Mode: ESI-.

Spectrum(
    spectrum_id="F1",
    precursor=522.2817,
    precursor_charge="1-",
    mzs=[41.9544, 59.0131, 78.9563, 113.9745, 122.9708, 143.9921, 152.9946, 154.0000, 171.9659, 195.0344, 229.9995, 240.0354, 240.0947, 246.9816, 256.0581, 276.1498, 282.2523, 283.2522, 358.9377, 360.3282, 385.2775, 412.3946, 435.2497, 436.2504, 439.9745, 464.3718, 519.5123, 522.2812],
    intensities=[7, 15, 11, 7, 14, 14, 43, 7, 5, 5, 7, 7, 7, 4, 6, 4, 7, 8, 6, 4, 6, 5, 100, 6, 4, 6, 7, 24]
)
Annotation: Likely the lipid LPS 18:1 (C24H46NO9P, [M-H]-). Eluted at 133 s. Collision energy 20.

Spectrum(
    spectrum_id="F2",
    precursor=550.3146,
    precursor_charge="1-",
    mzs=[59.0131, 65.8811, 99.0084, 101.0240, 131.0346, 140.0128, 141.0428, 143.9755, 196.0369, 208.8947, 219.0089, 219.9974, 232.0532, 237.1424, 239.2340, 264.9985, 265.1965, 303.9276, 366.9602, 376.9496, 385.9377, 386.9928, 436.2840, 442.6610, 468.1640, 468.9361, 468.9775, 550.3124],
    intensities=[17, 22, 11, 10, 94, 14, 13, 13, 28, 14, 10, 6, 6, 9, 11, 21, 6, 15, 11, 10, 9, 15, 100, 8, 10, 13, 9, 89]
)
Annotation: Ranked ion formulas (unconfirmed): C33H44NO6- 0.08. Eluted at 135 s. Collision energy 20.

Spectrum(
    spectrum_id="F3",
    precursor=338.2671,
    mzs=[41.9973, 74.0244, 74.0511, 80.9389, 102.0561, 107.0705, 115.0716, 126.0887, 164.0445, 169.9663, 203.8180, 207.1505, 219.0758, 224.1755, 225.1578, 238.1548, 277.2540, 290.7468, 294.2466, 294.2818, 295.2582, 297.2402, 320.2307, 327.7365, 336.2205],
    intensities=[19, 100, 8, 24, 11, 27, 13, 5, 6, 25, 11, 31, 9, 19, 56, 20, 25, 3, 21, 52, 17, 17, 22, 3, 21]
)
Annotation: Unknown. The spectrum may be mixed. Eluted at 138 s. Collision energy 20.

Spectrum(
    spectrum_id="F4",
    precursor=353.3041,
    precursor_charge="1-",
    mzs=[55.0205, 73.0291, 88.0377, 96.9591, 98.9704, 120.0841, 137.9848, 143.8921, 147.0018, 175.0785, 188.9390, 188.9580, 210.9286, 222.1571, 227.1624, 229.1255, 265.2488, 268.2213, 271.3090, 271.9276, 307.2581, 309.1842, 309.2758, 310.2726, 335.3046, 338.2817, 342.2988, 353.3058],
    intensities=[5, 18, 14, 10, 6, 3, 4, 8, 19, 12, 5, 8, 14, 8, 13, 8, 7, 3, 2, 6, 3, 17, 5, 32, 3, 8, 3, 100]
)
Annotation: No confident match or formula. Eluted at 140 s. Collision energy 20.

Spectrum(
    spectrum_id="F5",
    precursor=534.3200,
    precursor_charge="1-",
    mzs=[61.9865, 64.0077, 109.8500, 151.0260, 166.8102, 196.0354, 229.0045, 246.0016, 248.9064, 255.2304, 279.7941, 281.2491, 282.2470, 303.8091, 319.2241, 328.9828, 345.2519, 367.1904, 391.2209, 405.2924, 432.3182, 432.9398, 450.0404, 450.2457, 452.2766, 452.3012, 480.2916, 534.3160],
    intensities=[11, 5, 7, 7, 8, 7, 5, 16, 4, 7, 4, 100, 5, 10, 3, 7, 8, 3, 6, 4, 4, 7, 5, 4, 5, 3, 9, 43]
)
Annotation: Ranked ion formulas (unconfirmed): C26H49NO8P- 0.41. Eluted at 141 s. Collision energy 20.

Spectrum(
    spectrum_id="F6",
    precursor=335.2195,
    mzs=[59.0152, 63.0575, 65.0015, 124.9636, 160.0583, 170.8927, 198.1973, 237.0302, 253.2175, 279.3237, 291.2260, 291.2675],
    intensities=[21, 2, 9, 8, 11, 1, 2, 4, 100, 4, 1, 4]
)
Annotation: Ranked ion formulas (unconfirmed): C20H31O4- 0.19. Eluted at 143 s. Collision energy 20.

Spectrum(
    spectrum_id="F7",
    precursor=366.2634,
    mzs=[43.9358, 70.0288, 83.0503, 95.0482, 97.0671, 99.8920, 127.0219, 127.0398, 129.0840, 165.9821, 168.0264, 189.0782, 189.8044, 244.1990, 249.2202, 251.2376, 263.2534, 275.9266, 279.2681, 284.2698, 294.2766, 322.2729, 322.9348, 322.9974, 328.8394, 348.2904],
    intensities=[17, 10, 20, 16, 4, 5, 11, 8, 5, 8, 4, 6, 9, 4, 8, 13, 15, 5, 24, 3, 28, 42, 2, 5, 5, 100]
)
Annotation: Losses from the precursor: CO2 to 322.2729. The spectrum may be mixed. Eluted at 144 s. Collision energy 20.

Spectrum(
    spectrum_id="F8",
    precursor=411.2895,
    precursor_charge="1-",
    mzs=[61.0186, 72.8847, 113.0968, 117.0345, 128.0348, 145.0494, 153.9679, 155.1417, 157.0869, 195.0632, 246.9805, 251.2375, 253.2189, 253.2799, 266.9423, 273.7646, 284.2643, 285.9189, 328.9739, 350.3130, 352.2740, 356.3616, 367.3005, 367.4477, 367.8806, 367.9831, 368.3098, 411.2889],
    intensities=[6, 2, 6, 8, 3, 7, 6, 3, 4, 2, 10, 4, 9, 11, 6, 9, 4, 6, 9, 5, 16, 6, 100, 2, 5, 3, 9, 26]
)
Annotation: Losses from the precursor: CO2 to 367.3005. Ion formula probably C27H39O3-. Eluted at 147 s. Collision energy 20.

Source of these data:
Species named by the depositors: Mesocricetus auratus
Acquired on: Agilent 6545 QTOF
Sample metadata: material: Brain; chromatography: Reversed phase; Agilent InfinityLab Poroshell 120 EC-C18 (100 x 3mm,2.7um)
Project: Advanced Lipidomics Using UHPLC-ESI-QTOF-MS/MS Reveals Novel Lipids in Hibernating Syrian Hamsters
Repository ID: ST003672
